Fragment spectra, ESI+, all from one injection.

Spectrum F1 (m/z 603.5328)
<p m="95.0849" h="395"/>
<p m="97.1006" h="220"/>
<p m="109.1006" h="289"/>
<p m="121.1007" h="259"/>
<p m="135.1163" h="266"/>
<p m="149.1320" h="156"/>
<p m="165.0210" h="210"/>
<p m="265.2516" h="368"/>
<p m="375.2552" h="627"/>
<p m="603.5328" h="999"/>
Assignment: Best ion formula, uncertain: C39H71O4+. tR 1078 s.
Fragment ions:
  603.5328: precursor
  265.2516: C18H33O+
  149.1320: C11H17+
  135.1163: C10H15+
  121.1007: C9H13+
  109.1006: C8H13+
  97.1006: C7H13+
  95.0849: C7H11+

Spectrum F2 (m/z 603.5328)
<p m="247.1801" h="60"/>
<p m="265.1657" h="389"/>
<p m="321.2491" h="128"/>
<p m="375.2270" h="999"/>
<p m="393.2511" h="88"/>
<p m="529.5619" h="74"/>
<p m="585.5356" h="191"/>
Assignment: Best ion formula, uncertain: C39H71O4+. This scan alone may not settle the call. Some main peaks are unassigned, so the spectrum may be mixed. tR 1078 s.

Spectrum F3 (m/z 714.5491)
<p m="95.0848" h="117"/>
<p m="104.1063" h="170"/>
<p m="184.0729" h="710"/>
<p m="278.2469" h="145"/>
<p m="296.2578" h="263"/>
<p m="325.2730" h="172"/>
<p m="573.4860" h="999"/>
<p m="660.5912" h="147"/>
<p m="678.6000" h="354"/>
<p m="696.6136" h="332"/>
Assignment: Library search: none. Formula: undetermined. Low-mass fragments fit 104.1063 C5H14NO+, 95.0848 C7H11+. Commonly read as 104.1063 (choline), though other structures fit. tR 1080 s.

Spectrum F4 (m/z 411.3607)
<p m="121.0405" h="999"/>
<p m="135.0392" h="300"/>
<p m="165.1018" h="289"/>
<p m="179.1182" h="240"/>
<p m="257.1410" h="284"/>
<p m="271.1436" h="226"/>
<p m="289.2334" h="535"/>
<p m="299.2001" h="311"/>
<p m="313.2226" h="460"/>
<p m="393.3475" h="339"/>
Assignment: Ion formula C29H47O+; adduct and structure open. This scan alone may not settle the call. Some main peaks are unassigned, so the spectrum may be mixed. tR 1084 s.

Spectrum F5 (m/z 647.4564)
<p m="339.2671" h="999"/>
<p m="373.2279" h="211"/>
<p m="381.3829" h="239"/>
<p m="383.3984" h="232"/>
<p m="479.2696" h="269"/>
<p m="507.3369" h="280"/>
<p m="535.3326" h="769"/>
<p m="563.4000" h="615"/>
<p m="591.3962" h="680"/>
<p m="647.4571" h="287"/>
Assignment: Best ion formula, uncertain: C42H64O3P+. Likely class: Benzene and substituted derivatives. tR 1084 s.
Structure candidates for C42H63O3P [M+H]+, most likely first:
  Irgafos 168, CC(C)(C)c1ccc(OP(Oc2ccc(C(C)(C)C)cc2C(C)(C)C)Oc2ccc(C(C)(C)C)cc2C(C)(C)C)c(C(C)(C)C)c1: 0.24
  tris(3,5-ditert-butylphenyl) phosphite, CC(C)(C)c1cc(OP(Oc2cc(C(C)(C)C)cc(C(C)(C)C)c2)Oc2cc(C(C)(C)C)cc(C(C)(C)C)c2)cc(C(C)(C)C)c1: 0.04
  not listed: 0.72
Fragment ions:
  647.4571: precursor
  591.3962: C38H56O3P+ (C4H8 lost)
  535.3326: C34H48O3P+
  479.2696: C30H40O3P+

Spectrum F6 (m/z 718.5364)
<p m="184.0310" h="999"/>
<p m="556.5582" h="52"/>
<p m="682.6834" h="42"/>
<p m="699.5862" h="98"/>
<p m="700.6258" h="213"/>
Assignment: Best ion formula, uncertain: C39H77NO8P+. tR 1086 s.

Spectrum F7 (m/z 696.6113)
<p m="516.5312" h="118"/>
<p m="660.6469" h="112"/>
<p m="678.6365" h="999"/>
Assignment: Reads as inorganic or metal-containing ion. tR 1087 s.

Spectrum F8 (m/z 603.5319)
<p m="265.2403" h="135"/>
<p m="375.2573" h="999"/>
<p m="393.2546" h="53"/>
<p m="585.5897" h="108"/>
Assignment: Best ion formula, uncertain: C39H71O4+. This scan alone may not settle the call. Some main peaks are unassigned, so the spectrum may be mixed. tR 1088 s.

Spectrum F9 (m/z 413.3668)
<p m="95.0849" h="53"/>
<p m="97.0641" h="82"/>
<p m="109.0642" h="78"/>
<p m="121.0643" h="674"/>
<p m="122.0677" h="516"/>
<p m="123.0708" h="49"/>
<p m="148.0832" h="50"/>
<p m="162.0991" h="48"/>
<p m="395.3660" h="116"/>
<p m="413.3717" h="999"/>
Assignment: Best ion formula, uncertain: C29H47O+. What was isolated is the M+2 isotope of that ion. tR 1092 s.

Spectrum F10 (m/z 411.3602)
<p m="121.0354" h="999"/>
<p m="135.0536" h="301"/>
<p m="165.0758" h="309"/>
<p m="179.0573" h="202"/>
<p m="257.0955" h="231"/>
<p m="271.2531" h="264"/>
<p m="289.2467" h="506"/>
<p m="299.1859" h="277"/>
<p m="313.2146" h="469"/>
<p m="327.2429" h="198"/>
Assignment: Ion formula C29H47O+; adduct and structure open. This scan alone may not settle the call. Some main peaks are unassigned, so the spectrum may be mixed. tR 1093 s.

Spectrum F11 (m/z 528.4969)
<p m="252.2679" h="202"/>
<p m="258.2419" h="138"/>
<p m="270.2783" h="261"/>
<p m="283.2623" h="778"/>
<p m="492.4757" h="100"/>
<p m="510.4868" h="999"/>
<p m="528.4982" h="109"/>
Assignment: A weak lead: Cer 32:0;O3, C32H65NO4, [M+H]+. tR 1102 s.
Fragment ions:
  528.4982: precursor
  510.4868: C32H64NO3+ (H2O lost)
  492.4757: C32H62NO2+ (2 H2O lost)
  283.2623: C18H35O2+
  270.2783: C17H36NO+
  258.2419: C15H32NO2+
  252.2679: C17H34N+

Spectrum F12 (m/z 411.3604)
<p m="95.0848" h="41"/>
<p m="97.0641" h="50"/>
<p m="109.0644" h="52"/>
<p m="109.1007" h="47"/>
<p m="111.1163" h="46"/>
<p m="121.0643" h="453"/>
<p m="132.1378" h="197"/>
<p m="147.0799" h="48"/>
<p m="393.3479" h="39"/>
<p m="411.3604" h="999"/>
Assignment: Likely formula C29H46O ([M+H]+, ion C29H47O+). tR 1103 s.
Structure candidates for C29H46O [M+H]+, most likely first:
  CCC(CCC(C)C1CCC2C3CC=C4CC(=O)C=CC4(C)C3CCC12C)C(C)C: 0.48
  5DFB5B8A-B23B-476A-A16D-E3081D5A7195, CCC(CCC(C)C1CCC2C3CCC4=CC=CC(=O)C4(C)C3CCC12C)C(C)C: 0.05
  not listed: 0.47
Fragment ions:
  411.3604: precursor
  147.0799: C10H11O+
  121.0643: C8H9O+
  111.1163: C8H15+
  109.1007: C8H13+
  109.0644: C7H9O+
  97.0641: C6H9O+
  95.0848: C7H11+

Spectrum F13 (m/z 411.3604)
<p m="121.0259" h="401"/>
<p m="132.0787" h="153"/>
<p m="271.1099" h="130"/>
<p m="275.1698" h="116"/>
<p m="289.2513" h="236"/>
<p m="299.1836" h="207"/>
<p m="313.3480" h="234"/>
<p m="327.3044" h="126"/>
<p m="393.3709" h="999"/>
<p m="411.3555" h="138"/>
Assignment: Ion formula C29H47O+; adduct and structure open. This scan alone may not settle the call. Some main peaks are unassigned, so the spectrum may be mixed. tR 1103 s.

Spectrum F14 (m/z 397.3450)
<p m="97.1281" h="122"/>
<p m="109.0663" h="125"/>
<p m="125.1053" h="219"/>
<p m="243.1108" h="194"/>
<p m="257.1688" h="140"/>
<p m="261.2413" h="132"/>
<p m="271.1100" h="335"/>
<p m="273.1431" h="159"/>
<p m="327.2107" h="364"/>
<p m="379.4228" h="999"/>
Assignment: Ion formula C28H45O+; adduct and structure open. This scan alone may not settle the call. Some main peaks are unassigned, so the spectrum may be mixed. tR 1105 s.

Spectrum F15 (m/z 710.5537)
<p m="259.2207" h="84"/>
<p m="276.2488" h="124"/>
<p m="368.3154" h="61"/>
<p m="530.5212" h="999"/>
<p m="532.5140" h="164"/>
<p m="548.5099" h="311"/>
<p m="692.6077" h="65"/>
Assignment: Best ion formula, uncertain: C41H76NO8+. This scan alone may not settle the call. Some main peaks are unassigned, so the spectrum may be mixed. tR 1109 s.

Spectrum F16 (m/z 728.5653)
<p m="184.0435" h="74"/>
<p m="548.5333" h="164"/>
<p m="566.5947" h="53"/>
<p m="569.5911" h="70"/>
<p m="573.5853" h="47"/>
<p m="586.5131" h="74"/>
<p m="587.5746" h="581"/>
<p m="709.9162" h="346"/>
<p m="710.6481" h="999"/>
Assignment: Best ion formula, uncertain: C41H78NO9+. This scan alone may not settle the call. Some main peaks are unassigned, so the spectrum may be mixed. tR 1110 s.

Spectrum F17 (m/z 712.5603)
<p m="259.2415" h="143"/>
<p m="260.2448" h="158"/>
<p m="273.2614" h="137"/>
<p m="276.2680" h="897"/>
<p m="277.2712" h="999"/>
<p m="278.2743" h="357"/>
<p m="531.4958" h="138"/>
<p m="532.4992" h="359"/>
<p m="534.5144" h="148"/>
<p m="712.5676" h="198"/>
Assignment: Best ion formula, uncertain: C41H76NO8+. Likely class: Sphingolipids. What was isolated is the M+2 isotope of that ion. tR 1113 s.

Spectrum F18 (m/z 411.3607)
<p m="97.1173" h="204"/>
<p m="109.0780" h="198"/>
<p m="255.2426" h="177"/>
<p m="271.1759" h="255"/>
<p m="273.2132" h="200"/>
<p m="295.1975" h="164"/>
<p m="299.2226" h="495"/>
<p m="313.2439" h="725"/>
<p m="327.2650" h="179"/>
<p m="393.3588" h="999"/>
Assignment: Best ion formula, uncertain: C29H47O+. This scan alone may not settle the call. Some main peaks are unassigned, so the spectrum may be mixed. tR 1115 s.

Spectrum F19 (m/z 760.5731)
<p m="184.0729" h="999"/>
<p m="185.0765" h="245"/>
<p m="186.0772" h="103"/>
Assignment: A weak lead: PC 34:2, C42H80NO8P, [M+H]+. What was isolated is the M+2 isotope of that ion. tR 1116 s.

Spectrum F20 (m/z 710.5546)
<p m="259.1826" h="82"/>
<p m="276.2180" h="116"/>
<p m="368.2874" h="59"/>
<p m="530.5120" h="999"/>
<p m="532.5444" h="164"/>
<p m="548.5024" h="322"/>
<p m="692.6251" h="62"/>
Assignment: Best ion formula, uncertain: C41H76NO8+. tR 1118 s.
Fragment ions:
  548.5024: C35H66NO3+
  532.5444: C36H70NO+
  530.5120: C32H68NO4+

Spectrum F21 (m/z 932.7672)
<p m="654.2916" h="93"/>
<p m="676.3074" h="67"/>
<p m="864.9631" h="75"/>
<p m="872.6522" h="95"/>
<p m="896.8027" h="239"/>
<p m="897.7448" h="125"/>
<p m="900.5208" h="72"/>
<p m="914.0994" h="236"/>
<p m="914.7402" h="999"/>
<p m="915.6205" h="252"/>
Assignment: Best ion formula, uncertain: C60H102NO6+. tR 1122 s.

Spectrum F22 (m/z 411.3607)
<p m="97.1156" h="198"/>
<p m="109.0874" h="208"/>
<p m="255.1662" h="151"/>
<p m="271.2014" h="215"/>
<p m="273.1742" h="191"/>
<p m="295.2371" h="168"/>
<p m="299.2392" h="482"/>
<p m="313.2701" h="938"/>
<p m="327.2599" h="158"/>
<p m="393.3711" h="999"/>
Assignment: Ion formula C29H47O+; adduct and structure open. This scan alone may not settle the call. Some main peaks are unassigned, so the spectrum may be mixed. tR 1124 s.

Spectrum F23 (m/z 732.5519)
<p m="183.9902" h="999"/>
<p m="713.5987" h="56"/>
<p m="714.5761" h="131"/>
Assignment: Best ion formula, uncertain: C40H79NO8P+. This scan alone may not settle the call. tR 1124 s.

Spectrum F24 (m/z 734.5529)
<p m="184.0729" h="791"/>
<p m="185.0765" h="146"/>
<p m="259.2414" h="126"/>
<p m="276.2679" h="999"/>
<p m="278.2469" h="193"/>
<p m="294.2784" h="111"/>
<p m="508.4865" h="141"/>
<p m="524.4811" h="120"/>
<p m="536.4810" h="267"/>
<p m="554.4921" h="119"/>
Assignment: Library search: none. Formula: undetermined. Losses from the precursor: C6H12O6 to 554.4921. tR 1127 s.

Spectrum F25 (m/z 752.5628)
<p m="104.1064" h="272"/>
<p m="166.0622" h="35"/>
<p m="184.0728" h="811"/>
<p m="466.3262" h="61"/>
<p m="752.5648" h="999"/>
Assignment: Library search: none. Ranked ion formulas (unconfirmed): C41H79NNaO9+, score 0.13. Low-mass fragments fit 104.1064 C5H14NO+. Commonly read as 104.1064 (choline), though other structures fit. tR 1128 s.

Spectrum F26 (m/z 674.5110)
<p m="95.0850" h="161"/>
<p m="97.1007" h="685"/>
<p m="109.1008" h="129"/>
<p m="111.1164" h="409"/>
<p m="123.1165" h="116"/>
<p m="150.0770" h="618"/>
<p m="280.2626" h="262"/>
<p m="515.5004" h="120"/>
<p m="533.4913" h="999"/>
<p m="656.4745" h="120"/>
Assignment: Likely formula C37H72NO7P ([M+H]+, ion C37H73NO7P+). Likely class: Glycerophospholipids. tR 1130 s.
Fragment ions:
  656.4745: C37H69O7P+•
  533.4913: C35H65O3+
  515.5004: C32H67O4+
  280.2626: C18H34NO+
  123.1165: C9H15+
  111.1164: C8H15+
  109.1008: C8H13+
  97.1007: C7H13+
  95.0850: C7H11+

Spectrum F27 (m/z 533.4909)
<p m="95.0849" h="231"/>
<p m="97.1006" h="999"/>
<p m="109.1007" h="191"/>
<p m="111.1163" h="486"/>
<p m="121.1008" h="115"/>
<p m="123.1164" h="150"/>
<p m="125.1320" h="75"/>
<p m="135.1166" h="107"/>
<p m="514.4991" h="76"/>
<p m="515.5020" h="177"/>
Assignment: Best ion formula, uncertain: C35H65O3+. tR 1132 s.
Fragment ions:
  135.1166: C10H15+
  125.1320: C9H17+
  123.1164: C9H15+
  121.1008: C9H13+
  111.1163: C8H15+
  109.1007: C8H13+
  97.1006: C7H13+
  95.0849: C7H11+

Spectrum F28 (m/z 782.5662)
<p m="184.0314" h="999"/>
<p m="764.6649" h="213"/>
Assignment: A weak lead: PC 36:4, C44H80NO8P, [M+H]+. This scan alone may not settle the call. tR 1136 s.

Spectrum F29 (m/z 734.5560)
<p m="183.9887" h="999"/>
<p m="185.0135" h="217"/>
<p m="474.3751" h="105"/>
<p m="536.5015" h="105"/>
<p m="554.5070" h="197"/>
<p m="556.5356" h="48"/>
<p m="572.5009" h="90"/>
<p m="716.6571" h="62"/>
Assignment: Best ion formula, uncertain: C43H76NO8+. This scan alone may not settle the call. tR 1138 s.

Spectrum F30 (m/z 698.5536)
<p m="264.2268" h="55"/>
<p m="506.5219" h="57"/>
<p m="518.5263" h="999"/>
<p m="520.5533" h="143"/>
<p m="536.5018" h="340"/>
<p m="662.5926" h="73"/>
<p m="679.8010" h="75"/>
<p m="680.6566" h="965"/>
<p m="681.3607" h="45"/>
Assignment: Likely the lipid HexCer 34:1;O3 (C40H77NO9, [M+H-H2O]+). tR 1138 s.
Fragment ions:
  536.5018: C34H66NO3+
  518.5263: C35H68NO+

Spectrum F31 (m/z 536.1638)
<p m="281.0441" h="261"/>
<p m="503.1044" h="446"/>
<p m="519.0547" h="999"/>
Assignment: Reads as siloxane background ion. This scan alone may not settle the call. tR 1141 s.

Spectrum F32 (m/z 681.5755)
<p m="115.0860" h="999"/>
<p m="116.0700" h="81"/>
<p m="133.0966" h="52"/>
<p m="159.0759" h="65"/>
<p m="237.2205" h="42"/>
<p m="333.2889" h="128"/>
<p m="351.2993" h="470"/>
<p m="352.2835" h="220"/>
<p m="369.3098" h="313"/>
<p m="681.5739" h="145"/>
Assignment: Tentatively CCCCCCCCCCCCCC(CC(=O)NC(CCCN)C(=O)O)OC(=O)CC(O)CCCCCCCC1CC1CCCCCC or a related isomer (C40H76N2O6, [M+H]+). Likely class: Carboxylic acids and derivatives. tR 1143 s.
Structure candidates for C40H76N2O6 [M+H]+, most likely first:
  CCCCCCCCCCCCCC(CC(=O)NC(CCCN)C(=O)O)OC(=O)CC(O)CCCCCCCC1CC1CCCCCC: 0.34
  CCCCCCCCCCCCCC(CC(=O)NC(CCCN)C(=O)O)OC(=O)C(O)CCCCCCCCC1CC1CCCCCC: 0.23
  not listed: 0.43
Fragment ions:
  681.5739: precursor
  369.3098: C21H41N2O3+
  352.2835: C21H38NO3+
  351.2993: C21H39N2O2+
  333.2889: C21H37N2O+
  237.2205: C16H29O+
  159.0759: C6H11N2O3+
  133.0966: C5H13N2O2+
  116.0700: C5H10NO2+
  115.0860: C5H11N2O+

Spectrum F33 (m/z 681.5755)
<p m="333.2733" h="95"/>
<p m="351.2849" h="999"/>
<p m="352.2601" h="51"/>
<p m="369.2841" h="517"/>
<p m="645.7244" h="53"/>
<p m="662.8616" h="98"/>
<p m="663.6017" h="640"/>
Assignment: Ion formula C40H77N2O6+; adduct and structure open. This scan alone may not settle the call. tR 1144 s.

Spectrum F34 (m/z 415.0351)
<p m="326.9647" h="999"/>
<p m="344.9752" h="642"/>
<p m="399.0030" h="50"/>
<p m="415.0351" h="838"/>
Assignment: Reads as inorganic or metal-containing ion. tR 1145 s.

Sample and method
Source given for the study: soil microbial community
Instrument: LTQ Orbitrap Velos Pro
Treatment: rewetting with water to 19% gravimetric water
Material: arid grassland soil
Time: 10 min after wet-up
Method: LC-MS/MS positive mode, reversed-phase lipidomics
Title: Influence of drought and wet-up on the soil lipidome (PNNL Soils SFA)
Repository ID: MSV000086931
